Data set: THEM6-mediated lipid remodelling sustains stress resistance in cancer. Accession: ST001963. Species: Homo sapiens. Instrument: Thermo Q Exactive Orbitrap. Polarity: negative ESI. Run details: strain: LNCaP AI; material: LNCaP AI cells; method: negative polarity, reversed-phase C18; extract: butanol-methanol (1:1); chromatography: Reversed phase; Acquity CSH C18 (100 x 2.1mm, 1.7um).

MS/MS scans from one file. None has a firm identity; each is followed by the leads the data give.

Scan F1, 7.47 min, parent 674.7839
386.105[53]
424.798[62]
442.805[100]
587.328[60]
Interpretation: Likely inorganic or metal-containing ion. This scan alone may not settle the call.

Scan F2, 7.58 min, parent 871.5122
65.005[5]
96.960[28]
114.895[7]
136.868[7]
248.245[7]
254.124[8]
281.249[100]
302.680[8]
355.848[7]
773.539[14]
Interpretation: Probably PI 34:1, C43H81O13P, as [M+Cl]-. This ion alone may not settle the call.

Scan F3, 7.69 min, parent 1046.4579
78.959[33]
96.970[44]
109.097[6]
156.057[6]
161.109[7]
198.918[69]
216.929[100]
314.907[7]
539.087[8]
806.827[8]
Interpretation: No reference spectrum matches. No formula scored well.

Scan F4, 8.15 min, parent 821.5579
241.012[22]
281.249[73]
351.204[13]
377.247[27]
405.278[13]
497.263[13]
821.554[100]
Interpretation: Peaks explained: 377.247 C19H38O5P-, 281.249 C18H33O2-. A weak lead: PI O-34:1, C43H83O12P, [M-H]-.

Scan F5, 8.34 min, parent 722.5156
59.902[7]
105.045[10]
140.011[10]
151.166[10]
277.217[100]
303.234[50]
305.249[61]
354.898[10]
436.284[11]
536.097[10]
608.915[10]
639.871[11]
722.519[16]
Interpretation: Likely formula C41H74NO7P ([M-H]-, ion C41H73NO7P-).

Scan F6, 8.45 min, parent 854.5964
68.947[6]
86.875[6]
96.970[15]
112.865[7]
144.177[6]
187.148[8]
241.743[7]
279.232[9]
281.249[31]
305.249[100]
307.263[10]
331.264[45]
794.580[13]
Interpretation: Fragment formulas: 331.264 C22H35O2-, 305.249 C20H33O2-, 281.249 C18H33O2-, 279.232 C18H31O2-, 187.148 C14H19-, 96.970 H2O4P-. Likely formula C46H84NO8P ([M+HCOO]-, ion C47H85NO10P-).

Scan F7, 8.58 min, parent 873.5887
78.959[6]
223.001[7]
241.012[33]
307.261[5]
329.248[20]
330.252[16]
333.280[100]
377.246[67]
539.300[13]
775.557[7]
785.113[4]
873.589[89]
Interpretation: Main product ions: 377.246 C19H38O5P-, 333.280 C22H37O2-, 329.248 C22H33O2-, 241.012 C6H10O8P-. A weak lead: PI O-38:3, C47H87O12P, [M-H]-.

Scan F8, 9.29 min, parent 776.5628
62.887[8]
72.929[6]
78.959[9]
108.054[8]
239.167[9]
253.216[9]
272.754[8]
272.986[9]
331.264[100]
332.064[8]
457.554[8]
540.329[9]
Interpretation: Fragments: 331.264 C22H35O2-, 78.959 O3P-. Likely formula C45H80NO7P ([M-H]-, ion C45H79NO7P-).
